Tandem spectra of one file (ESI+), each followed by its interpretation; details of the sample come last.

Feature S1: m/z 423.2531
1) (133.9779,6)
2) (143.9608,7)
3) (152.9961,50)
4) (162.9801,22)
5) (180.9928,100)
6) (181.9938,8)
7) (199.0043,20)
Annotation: Composition C20H40O7P+; not identified further. This scan alone may not settle the call. Much of the strong signal is not assigned to this ion. Retention 633 s.

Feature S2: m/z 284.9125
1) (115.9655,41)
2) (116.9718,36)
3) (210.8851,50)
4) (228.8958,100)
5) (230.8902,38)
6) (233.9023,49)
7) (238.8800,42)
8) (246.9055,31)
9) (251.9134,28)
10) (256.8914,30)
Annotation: Likely inorganic or metal-containing ion. Estimated probability 0.80. Retention 634 s.

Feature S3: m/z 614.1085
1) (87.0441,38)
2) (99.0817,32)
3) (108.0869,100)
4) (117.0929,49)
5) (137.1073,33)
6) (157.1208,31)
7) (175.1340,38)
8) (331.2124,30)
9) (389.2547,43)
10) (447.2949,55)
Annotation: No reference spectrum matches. Formula: undetermined. Small ions: 117.0929 C6H13O2+, 87.0441 C4H7O2+. Retention 634 s.

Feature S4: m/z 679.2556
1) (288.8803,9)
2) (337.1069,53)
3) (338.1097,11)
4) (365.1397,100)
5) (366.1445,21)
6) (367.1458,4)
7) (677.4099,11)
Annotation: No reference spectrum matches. Ranked ion formulas (unconfirmed): C40H39O10+ (81% of fragment height). Retention 646 s.

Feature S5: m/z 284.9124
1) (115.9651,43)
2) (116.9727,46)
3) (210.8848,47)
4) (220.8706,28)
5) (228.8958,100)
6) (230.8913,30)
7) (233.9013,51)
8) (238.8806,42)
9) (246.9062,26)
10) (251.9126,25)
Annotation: Likely inorganic or metal-containing ion. Estimated probability 0.80. Retention 665 s.

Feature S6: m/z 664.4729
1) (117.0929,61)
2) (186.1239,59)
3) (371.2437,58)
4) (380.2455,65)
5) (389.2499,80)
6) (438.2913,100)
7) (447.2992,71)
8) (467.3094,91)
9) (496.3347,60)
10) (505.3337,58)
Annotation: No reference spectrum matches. Formula: undetermined. Small ions: 117.0929 C6H13O2+. Retention 674 s.

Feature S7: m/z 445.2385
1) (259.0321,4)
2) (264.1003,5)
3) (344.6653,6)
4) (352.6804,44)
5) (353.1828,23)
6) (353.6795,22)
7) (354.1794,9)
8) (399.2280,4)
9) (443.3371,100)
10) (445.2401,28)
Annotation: Best ion formula, uncertain: C20H39NaO7P+. This scan alone may not settle the call. Much of the strong signal is not assigned to this ion. Retention 676 s.

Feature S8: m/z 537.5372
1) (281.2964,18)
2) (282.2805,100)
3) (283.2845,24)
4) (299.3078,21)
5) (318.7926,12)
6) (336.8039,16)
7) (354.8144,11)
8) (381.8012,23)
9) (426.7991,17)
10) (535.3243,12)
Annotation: [M+H]+ of C34H68N2O2; a weak lead is N-[2-(hexadecanoylamino)ethyl]hexadecanamide, CCCCCCCCCCCCCCCC(=O)NCCNC(=O)CCCCCCCCCCCCCCC or something close to it. Likely class: Fatty Acyls. Estimated probability 0.65. Retention 678 s.
Possible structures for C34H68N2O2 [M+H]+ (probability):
- N-[2-(hexadecanoylamino)ethyl]hexadecanamide, CCCCCCCCCCCCCCCC(=O)NCCNC(=O)CCCCCCCCCCCCCCC: 0.65
- something else: 0.35
Peak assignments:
- 281.2964: C18H37N2+
- 282.2805: C18H36NO+
- 299.3078: C18H39N2O+

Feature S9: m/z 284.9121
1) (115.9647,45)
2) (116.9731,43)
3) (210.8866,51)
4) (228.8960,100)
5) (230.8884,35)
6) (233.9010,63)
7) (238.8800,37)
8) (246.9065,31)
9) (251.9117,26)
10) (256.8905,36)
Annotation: Likely inorganic or metal-containing ion. Estimated probability 0.80. Retention 695 s.

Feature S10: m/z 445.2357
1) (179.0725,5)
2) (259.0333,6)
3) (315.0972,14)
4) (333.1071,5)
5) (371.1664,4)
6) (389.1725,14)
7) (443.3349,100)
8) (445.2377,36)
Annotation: Best ion formula, uncertain: C20H39NaO7P+. This scan alone may not settle the call. Much of the strong signal is not assigned to this ion. Retention 697 s.

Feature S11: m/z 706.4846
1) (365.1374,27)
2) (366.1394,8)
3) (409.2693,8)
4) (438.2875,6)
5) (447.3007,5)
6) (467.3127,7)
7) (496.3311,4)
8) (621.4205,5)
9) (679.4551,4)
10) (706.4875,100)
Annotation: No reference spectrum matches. Ranked ion formulas (unconfirmed): C40H69NO7P+ (88% of fragment height). Retention 701 s.

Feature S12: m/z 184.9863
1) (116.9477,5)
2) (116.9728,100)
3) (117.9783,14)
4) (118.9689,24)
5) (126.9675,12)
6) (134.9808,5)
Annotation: Likely inorganic or metal-containing ion. Estimated probability 0.80. Retention 708 s.

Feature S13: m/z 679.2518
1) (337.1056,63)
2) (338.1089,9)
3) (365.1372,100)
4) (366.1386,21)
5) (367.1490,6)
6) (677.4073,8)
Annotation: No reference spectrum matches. Ranked ion formulas (unconfirmed): C40H39O10+ (91% of fragment height). Retention 727 s.

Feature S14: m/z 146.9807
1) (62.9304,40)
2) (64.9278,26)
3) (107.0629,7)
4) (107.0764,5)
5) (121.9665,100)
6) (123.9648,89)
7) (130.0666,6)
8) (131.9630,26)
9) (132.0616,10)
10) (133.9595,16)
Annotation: Likely inorganic or metal-containing ion. Estimated probability 0.80. Retention 729 s.

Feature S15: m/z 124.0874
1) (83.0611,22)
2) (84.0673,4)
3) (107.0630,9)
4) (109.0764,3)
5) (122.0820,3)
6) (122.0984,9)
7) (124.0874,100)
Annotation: Composition C6H10N3+; not identified further. Retention 731 s.

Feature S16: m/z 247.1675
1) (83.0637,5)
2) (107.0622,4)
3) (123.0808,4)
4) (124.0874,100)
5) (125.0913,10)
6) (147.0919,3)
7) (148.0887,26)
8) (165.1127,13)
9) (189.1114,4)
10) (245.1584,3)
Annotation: Best ion formula, uncertain: C12H19N6+. Estimated probability 0.74. Retention 731 s.
Peak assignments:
- 107.0622: C6H7N2+
- 124.0874: C6H10N3+
- 148.0887: C8H10N3+ (loss of C4H9N3)
- 165.1127: C8H13N4+ (loss of C4H6N2)

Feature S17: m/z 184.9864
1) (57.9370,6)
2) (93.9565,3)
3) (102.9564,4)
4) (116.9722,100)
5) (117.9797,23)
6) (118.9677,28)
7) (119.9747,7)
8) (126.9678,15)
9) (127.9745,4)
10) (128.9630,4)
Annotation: Likely inorganic or metal-containing ion. Estimated probability 0.80. Retention 732 s.

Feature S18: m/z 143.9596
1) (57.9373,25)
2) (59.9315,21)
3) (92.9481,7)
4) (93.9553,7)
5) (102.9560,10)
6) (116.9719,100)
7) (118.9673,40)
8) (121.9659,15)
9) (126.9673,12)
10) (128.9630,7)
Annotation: Likely inorganic or metal-containing ion. Estimated probability 0.80. Retention 733 s.

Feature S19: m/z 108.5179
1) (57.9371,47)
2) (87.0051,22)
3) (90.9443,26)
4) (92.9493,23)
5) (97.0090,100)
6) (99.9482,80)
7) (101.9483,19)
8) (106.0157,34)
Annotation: Likely inorganic or metal-containing ion. This scan alone may not settle the call. Estimated probability 0.78. Retention 734 s.

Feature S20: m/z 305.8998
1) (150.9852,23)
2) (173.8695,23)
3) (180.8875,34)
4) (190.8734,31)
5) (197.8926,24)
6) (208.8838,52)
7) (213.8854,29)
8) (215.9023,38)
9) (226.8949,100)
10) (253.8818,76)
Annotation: Likely inorganic or metal-containing ion. Estimated probability 0.80. Retention 743 s.

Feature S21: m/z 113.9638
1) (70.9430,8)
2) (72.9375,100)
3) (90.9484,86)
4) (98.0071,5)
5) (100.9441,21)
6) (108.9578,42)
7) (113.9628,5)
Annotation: Likely inorganic or metal-containing ion. Estimated probability 0.80. Retention 744 s.

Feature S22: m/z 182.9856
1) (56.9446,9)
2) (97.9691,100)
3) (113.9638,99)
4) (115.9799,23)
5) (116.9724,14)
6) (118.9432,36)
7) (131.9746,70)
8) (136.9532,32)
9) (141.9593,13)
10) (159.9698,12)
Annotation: Likely inorganic or metal-containing ion. Estimated probability 0.80. Retention 745 s.

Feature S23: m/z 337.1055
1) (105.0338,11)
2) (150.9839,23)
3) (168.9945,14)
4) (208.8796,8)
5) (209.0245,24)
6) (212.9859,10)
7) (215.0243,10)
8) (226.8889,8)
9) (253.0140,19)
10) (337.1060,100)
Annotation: Best ion formula, uncertain: C18H18NaO5+. Retention 745 s.

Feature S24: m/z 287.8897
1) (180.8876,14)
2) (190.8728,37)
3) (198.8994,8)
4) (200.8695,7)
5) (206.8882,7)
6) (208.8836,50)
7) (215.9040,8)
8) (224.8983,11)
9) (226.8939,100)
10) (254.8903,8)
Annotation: Likely inorganic or metal-containing ion. Estimated probability 0.80. Retention 746 s.

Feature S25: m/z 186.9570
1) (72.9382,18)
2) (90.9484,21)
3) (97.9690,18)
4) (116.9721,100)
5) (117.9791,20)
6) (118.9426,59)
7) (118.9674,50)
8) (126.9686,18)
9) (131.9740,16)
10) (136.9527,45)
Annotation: Likely inorganic or metal-containing ion. Estimated probability 0.80. Retention 747 s.

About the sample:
Organism or sample type: Homo sapiens
Mass spectrometer: maXis
Preparation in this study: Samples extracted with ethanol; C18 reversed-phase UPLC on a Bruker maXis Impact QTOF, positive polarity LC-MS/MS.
Method: C18 RP-UPLC maXis Impact positive mode
Material: skin swab
Clinical group: healthy late preterm infant
Tags: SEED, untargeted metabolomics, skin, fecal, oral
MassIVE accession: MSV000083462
